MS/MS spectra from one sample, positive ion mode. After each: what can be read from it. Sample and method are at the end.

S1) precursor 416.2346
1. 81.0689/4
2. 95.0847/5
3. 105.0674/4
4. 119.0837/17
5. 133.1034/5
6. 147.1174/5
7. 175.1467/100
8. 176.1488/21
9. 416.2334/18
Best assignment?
[M+H]+ of C23H33N3O2S; best candidate, uncertain: Cc1cc(C(C)(C)C)cc(C)c1CN1CCN(c2ccc(S(N)(=O)=O)cc2)CC1. Confidence 0.53. Elutes at 332 s.
Peak assignments: 81.0689: C6H9+; 95.0847: C7H11+; 119.0837: C9H11+; 133.1034: C7H17S+; 175.1467: C13H19+; 416.2334: C23H34N3O2S+ (precursor)
Candidates for C23H33N3O2S [M+H]+, with the chance of each: Cc1cc(C(C)(C)C)cc(C)c1CN1CCN(c2ccc(S(N)(=O)=O)cc2)CC1 (0.53); something else (0.47)

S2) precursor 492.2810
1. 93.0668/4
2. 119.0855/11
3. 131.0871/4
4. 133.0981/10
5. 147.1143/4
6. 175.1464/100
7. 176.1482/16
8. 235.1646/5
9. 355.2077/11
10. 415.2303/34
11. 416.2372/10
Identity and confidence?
C23H42NO10+; most likely C23H38O10 as [M+NH4]+. No structure assigned. Confidence 0.83. Elutes at 332 s.
Peak assignments: 147.1143: C11H15+; 175.1464: C13H19+; 355.2077: C19H31O6+; 415.2303: C21H35O8+; 416.2372: C21H36O8+•
Candidates for C23H38O10 [M+NH4]+, with the chance of each: (4,6,7,9-tetraacetyloxy-5-propyldecan-2-yl) acetate, CCCC(C(CC(C)OC(C)=O)OC(C)=O)C(OC(C)=O)C(CC(C)OC(C)=O)OC(C)=O (0.09); CCCC(CC(CC(CC(CC(C)OC(C)=O)OC(C)=O)OC(C)=O)OC(C)=O)OC(C)=O (in silico) (0.05); something else (0.86)

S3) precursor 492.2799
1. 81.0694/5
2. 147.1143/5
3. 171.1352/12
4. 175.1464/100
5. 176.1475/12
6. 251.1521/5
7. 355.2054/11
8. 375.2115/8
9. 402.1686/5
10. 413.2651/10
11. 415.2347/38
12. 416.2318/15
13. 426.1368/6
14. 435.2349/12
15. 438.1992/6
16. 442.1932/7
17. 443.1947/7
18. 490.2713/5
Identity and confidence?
Ion formula C23H42NO10+; adduct and structure open. A better scan would help confirm this. Confidence 0.92. Elutes at 333 s.
Peak assignments: 81.0694: C6H9+; 147.1143: C11H15+; 171.1352: C10H19O2+; 175.1464: C13H19+; 375.2115: C22H31O5+

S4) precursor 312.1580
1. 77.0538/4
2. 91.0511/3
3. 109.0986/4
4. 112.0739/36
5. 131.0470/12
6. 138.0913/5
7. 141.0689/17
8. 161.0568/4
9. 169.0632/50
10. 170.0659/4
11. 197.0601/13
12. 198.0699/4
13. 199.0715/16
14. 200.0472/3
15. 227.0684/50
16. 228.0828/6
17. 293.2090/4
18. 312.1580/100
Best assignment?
[M+H]+ of C19H21NO3; best candidate, uncertain: Piperettine, O=C(C=CC=CC=Cc1ccc2c(c1)OCO2)N1CCCCC1. A better scan would help confirm this. Confidence 0.65. Elutes at 334 s.
Peak assignments: 112.0739: C6H10NO+; 131.0470: C9H7O+; 141.0689: C11H9+; 169.0632: C12H9O+; 227.0684: C14H11O3+; 312.1580: C19H22NO3+ (precursor)
Candidates for C19H21NO3 [M+H]+, with the chance of each: Piperettine, O=C(C=CC=CC=Cc1ccc2c(c1)OCO2)N1CCCCC1 (0.65); something else (0.35)

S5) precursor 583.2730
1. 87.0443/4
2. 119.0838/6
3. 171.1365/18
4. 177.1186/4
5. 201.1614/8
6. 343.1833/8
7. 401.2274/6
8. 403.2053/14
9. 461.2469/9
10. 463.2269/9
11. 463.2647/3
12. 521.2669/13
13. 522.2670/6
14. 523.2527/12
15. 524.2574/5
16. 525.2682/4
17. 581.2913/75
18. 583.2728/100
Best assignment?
Losses from the precursor: C6H12O6 to 403.2053. By mass alone: 171.1365 C10H19O2+, 119.0838 C9H11+. Formula: undetermined. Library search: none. Elutes at 334 s.

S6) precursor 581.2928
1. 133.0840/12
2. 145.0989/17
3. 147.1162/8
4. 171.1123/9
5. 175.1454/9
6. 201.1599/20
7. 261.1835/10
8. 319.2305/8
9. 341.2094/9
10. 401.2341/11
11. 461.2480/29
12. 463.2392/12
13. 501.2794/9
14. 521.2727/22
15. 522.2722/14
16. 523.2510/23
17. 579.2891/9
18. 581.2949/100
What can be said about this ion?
By mass alone: 147.1162 C11H15+, 145.0989 C11H13+. Formula: undetermined. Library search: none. Elutes at 336 s.

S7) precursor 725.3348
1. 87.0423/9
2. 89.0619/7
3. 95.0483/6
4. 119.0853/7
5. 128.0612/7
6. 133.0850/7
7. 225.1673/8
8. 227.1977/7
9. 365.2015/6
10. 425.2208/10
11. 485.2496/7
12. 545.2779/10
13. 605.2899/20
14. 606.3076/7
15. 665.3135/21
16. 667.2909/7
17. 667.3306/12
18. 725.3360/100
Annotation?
By mass alone: 119.0853 C9H11+, 87.0423 C4H7O2+. Formula: undetermined. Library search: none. Elutes at 337 s.

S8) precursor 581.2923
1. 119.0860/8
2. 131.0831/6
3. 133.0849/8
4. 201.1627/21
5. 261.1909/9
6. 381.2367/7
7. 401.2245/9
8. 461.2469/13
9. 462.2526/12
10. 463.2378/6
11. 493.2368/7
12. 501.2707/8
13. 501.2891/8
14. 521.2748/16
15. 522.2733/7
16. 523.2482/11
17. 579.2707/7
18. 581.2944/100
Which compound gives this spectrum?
Losses from the precursor: C6H12O6 to 401.2245. Formula: undetermined. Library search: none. Elutes at 337 s.

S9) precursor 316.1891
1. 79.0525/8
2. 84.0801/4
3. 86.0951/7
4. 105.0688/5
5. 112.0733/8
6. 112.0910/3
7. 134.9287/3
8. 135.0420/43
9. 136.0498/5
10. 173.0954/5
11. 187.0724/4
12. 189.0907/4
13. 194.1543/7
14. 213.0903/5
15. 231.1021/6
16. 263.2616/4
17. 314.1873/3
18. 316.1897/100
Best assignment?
Best ion formula, uncertain: C19H26NO3+. Class: Benzodioxoles. Confidence 0.58. Elutes at 338 s.
Peak assignments: 79.0525: C6H7+; 84.0801: C5H10N+; 86.0951: C5H12N+; 105.0688: C8H9+; 135.0420: C8H7O2+; 136.0498: C8H8O2+•; 187.0724: C12H11O2+
Candidates for C19H25NO3 [M+H]+, with the chance of each: piperettine, O=C(CCCCC=Cc1ccc2c(c1)OCO2)N1CCCCC1 (0.20); something else (0.80)

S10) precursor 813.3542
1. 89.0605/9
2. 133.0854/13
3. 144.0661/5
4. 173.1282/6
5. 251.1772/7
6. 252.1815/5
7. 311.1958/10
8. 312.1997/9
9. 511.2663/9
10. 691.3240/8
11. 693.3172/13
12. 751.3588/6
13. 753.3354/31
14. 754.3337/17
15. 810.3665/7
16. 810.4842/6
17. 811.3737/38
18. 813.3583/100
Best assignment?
Formula: undetermined. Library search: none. Elutes at 338 s.

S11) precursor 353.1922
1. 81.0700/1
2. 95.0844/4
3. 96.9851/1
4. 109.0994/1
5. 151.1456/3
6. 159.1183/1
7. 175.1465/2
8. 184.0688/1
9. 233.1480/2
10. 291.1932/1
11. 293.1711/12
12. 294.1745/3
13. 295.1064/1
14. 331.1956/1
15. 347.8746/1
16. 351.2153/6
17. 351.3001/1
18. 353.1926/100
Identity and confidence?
By mass alone: 109.0994 C8H13+, 95.0844 C7H11+, 81.0700 C6H9+. Formula: undetermined. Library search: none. Elutes at 339 s.

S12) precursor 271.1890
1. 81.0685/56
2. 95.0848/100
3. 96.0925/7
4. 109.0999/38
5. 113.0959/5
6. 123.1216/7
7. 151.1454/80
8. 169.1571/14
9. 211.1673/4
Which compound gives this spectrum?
C15H27O4+; most likely C15H26O4 as [M+H]+. No structure assigned. Confidence 0.87. Elutes at 339 s.
Peak assignments: 81.0685: C6H9+; 95.0848: C7H11+; 109.0999: C8H13+; 169.1571: C11H21O+; 211.1673: C13H23O2+

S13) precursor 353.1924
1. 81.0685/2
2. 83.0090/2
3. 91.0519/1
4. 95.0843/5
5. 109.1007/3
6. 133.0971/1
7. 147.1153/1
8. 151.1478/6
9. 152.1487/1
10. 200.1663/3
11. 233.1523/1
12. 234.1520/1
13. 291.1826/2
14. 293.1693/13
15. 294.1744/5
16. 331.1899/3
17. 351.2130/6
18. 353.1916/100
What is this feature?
Best ion formula, uncertain: C17H30NaO6+. Confidence 0.60. Elutes at 340 s.
Peak assignments: 81.0685: C6H9+; 83.0090: C2H4NaO2+; 95.0843: C7H11+; 109.1007: C8H13+; 147.1153: C11H15+; 233.1523: C15H21O2+; 293.1693: C15H26NaO4+; 353.1916: C17H30NaO6+ (precursor)

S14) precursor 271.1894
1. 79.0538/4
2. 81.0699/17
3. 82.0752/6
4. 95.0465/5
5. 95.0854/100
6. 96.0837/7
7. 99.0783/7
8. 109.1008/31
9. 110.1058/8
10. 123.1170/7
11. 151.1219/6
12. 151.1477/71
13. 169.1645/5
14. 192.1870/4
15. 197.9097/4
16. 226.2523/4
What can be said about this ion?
Best ion formula, uncertain: C15H27O4+. A better scan would help confirm this. Confidence 0.86. Elutes at 340 s.
Peak assignments: 79.0538: C6H7+; 81.0699: C6H9+; 95.0854: C7H11+; 109.1008: C8H13+
Candidates for C15H26O4 [M+H]+, with the chance of each: methyl 2-acetyloxy-1-hexylcyclopentane-1-carboxylate, CCCCCCC1(C(=O)OC)CCCC1OC(C)=O (0.10); CC(=O)OCCC1C(C)(C)CCCC1(C)OC(C)=O (0.06); COC(=O)CCC1(C)C(C(=O)OC)CCC(C)C1C (0.04); something else (0.80)

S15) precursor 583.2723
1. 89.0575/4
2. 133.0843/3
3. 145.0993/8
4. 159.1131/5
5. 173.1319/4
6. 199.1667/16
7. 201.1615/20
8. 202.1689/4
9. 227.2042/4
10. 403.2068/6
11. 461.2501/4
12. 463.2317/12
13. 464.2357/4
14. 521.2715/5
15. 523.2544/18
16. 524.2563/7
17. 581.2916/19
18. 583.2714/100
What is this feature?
Losses from the precursor: C6H12O6 to 403.2068. By mass alone: 145.0993 C11H13+. Formula: undetermined. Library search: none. Elutes at 340 s.

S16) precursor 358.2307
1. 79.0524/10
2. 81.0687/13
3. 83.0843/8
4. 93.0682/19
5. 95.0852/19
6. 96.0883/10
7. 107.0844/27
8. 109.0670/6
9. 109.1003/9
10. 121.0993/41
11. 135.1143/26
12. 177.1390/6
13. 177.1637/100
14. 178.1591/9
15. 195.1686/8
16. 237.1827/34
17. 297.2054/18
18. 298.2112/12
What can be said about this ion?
By mass alone: 121.0993 C9H13+, 109.1003 C8H13+, 107.0844 C8H11+, 95.0852 C7H11+, 93.0682 C7H9+, 83.0843 C6H11+, 81.0687 C6H9+. Formula: undetermined. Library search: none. Elutes at 346 s.

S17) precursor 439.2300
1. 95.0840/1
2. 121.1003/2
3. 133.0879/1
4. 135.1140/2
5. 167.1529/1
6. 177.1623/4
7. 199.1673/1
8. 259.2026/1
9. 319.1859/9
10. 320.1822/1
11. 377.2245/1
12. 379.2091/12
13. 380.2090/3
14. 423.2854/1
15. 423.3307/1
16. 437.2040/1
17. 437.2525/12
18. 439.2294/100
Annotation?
By mass alone: 167.1529 C10H19N2+, 121.1003 C9H13+, 95.0840 C7H11+. Formula: undetermined. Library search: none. Elutes at 347 s.

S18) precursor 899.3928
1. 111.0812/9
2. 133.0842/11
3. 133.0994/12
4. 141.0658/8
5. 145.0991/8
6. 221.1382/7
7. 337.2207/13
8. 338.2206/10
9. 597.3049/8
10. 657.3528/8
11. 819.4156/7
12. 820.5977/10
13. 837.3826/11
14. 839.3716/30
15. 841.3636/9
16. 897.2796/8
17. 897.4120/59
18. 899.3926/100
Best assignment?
Losses from the precursor: HPO3 to 819.4156. By mass alone: 145.0991 C11H13+, 133.0994 C10H13+. Formula: undetermined. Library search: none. Elutes at 347 s.

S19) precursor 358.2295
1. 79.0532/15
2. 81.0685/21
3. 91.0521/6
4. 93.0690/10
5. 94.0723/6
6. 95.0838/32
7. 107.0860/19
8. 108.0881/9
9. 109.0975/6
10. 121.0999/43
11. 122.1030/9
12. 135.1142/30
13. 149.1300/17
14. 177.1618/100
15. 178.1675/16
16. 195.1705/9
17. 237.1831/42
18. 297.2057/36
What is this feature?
By mass alone: 121.0999 C9H13+, 95.0838 C7H11+, 93.0690 C7H9+, 81.0685 C6H9+, 79.0532 C6H7+. Formula: undetermined. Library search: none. Elutes at 347 s.

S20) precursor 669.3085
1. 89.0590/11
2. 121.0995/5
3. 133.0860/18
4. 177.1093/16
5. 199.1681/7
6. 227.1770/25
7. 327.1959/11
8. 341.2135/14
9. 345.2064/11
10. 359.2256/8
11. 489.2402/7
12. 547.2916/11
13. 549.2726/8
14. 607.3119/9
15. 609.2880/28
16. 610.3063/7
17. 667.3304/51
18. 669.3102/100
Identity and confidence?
Losses from the precursor: C6H12O6 to 489.2402. By mass alone: 121.0995 C9H13+, 89.0590 C4H9O2+. Commonly read as 89.0590 (polyethylene glycol unit), though other structures fit. Formula: undetermined. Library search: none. Elutes at 348 s.

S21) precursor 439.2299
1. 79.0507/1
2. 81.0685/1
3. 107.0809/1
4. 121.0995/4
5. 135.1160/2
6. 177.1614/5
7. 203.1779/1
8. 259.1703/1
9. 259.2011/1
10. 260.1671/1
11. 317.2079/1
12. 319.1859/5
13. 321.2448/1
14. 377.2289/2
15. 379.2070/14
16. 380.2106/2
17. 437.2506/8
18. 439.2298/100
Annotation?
By mass alone: 135.1160 C10H15+, 121.0995 C9H13+, 81.0685 C6H9+. Formula: undetermined. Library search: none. Elutes at 349 s.

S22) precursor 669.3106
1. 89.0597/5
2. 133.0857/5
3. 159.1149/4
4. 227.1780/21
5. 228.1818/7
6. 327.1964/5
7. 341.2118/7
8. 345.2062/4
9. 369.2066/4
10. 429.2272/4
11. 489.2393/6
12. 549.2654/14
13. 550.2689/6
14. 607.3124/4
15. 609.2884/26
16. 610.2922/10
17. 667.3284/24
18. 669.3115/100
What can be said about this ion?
Losses from the precursor: C6H12O6 to 489.2393. By mass alone: 159.1149 C12H15+, 89.0597 C4H9O2+. Commonly read as 89.0597 (polyethylene glycol unit), though other structures fit. Formula: undetermined. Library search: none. Elutes at 349 s.

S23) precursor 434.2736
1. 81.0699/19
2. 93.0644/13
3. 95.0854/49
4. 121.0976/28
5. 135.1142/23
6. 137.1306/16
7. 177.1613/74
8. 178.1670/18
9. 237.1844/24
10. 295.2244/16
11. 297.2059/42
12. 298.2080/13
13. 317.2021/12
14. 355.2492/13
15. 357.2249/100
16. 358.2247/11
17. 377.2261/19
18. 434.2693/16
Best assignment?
Ion formula C21H40NO8+; adduct and structure open. A better scan would help confirm this. Confidence 0.97. Elutes at 349 s.
Peak assignments: 81.0699: C6H9+; 95.0854: C7H11+; 137.1306: C10H17+; 177.1613: C13H21+; 295.2244: C18H31O3+; 297.2059: C20H27NO+•; 357.2249: C19H33O6+; 434.2693: C21H40NO8+ (precursor)

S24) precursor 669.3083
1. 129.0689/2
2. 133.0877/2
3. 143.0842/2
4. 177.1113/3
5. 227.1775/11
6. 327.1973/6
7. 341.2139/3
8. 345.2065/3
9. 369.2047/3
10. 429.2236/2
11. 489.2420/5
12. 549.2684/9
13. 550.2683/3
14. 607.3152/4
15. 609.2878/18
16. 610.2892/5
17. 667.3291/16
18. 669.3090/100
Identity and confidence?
Losses from the precursor: C6H12O6 to 489.2420. By mass alone: 143.0842 C11H11+, 129.0689 C10H9+. Formula: undetermined. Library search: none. Elutes at 350 s.

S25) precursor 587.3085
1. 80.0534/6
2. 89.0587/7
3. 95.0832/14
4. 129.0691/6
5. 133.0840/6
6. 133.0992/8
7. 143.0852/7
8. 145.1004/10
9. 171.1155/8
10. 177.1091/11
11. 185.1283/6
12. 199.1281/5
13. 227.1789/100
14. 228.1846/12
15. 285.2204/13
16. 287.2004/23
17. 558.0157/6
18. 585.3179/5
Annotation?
Best ion formula, uncertain: C29H47O12+. A better scan would help confirm this. Elutes at 350 s.

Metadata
Species: Homo sapiens
MS platform: maXis
Study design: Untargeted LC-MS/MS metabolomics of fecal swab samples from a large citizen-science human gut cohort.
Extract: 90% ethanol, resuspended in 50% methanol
Clinical group: unhealthy (not otherwise specified)
Material: feces
Dataset: AmericanGut3K dataset
